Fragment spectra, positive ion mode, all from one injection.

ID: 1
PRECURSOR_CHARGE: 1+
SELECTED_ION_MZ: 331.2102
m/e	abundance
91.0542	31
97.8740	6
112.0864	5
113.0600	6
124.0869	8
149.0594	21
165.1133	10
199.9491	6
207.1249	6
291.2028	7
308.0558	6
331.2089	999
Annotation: Low-mass fragments fit 165.1133 C8H13N4+, 124.0869 C6H10N3+, 113.0600 C6H9O2+, 112.0864 C5H10N3+, 91.0542 C7H7+. Commonly read as 91.0542 (benzyl or tropylium), though other structures fit. No confident formula. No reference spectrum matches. tR 669 s.

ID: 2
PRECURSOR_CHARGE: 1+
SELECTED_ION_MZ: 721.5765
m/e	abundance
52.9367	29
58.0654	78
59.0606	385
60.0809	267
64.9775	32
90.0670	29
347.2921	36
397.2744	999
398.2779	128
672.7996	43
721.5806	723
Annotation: Likely formula C42H82O5S ([M+Na]+, ion C42H82NaO5S+). This ion alone may not settle the call. tR 671 s.
Peak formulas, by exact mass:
- 397.2744 C21H42NaO3S+
- 721.5806 precursor

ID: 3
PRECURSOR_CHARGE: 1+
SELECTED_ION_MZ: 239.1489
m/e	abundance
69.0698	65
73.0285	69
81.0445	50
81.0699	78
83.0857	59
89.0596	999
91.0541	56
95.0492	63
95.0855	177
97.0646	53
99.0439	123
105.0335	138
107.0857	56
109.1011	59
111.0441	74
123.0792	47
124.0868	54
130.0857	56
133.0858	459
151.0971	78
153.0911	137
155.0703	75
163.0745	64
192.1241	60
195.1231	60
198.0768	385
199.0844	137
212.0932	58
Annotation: Best ion formula, uncertain: C10H23O6+. tR 671 s.
Peak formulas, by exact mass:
- 69.0698 C5H9+
- 73.0285 C3H5O2+
- 81.0699 C6H9+
- 83.0857 C6H11+
- 89.0596 C4H9O2+
- 91.0541 C7H7+
- 95.0492 C6H7O+
- 95.0855 C7H11+
- 97.0646 C6H9O+
- 99.0439 C5H7O2+
- 105.0335 C7H5O+
- 107.0857 C8H11+
- 109.1011 C8H13+
- 111.0441 C6H7O2+
- 133.0858 C6H13O3+
- 151.0971 C6H15O4+ loss of C4H8O2
- 153.0911 C9H13O2+ loss of CH10O4
- 155.0703 C8H11O3+ loss of C2H12O3
- 195.1231 C8H19O5+ loss of C2H4O
Structure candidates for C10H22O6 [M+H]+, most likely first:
- pentaethylene glycol, OCCOCCOCCOCCOCCO: 0.43
- something else: 0.57

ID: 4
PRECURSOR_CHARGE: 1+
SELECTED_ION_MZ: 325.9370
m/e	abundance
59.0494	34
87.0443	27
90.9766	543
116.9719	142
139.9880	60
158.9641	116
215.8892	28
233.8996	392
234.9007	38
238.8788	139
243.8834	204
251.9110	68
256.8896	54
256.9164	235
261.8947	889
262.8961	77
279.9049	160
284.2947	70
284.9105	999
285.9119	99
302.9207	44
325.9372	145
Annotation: Likely inorganic or metal-containing ion. tR 672 s.

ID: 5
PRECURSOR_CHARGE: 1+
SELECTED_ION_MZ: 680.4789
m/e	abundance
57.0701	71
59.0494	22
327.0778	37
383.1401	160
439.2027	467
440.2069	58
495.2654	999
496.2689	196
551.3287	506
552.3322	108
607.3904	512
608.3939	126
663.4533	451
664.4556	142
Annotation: Likely Tris(2,4-di-tert-butylphenyl)phosphate, CC(C)(C)c1ccc(OP(=O)(Oc2ccc(C(C)(C)C)cc2C(C)(C)C)Oc2ccc(C(C)(C)C)cc2C(C)(C)C)c(C(C)(C)C)c1 (C42H63O4P, [M+NH4]+). tR 675 s.
Peak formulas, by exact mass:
- 57.0701 C4H9+ (*C(C)(C)C)
- 383.1401 C22H24O4P+
- 439.2027 C26H32O4P+
- 495.2654 C30H40O4P+
- 551.3287 C34H48O4P+
- 607.3904 C38H56O4P+ loss of C4H11N
- 663.4533 C42H64O4P+ loss of NH3
Structure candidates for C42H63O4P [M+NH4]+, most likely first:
- Tris(2,4-di-tert-butylphenyl)phosphate, CC(C)(C)c1ccc(OP(=O)(Oc2ccc(C(C)(C)C)cc2C(C)(C)C)Oc2ccc(C(C)(C)C)cc2C(C)(C)C)c(C(C)(C)C)c1: 0.86
- something else: 0.14

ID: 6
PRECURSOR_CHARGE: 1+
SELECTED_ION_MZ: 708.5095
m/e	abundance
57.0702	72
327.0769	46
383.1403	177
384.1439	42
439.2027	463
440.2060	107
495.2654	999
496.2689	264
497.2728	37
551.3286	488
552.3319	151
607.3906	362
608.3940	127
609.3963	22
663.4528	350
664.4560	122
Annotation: Losses from the precursor: C2H7N to 663.4528. Low-mass fragments fit 57.0702 C4H9+. No confident formula. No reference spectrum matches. tR 675 s.

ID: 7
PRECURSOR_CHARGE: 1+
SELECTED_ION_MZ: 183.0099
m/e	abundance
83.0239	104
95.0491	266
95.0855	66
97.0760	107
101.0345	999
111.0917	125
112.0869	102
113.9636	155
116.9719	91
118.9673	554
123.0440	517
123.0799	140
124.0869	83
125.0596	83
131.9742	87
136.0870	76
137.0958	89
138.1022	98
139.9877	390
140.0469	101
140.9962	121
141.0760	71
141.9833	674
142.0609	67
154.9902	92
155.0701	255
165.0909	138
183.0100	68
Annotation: Likely inorganic or metal-containing ion. A better scan would help confirm this. tR 676 s.

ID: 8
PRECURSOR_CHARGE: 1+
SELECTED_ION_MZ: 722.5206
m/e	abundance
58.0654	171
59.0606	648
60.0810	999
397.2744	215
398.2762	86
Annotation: Low-mass fragments fit 60.0810 C3H10N+, 59.0606 C2H7N2+, 58.0654 C3H8N+. No confident formula. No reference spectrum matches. tR 677 s.

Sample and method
Source given for the study: built environment
Mass spectrometer: Q Exactive
Sample: material: vinyl surface swab; surface location: floor_by_exit; method: C18 positive ESI Q Exactive Plus; setting: office building; extract: 50% ethanol
Data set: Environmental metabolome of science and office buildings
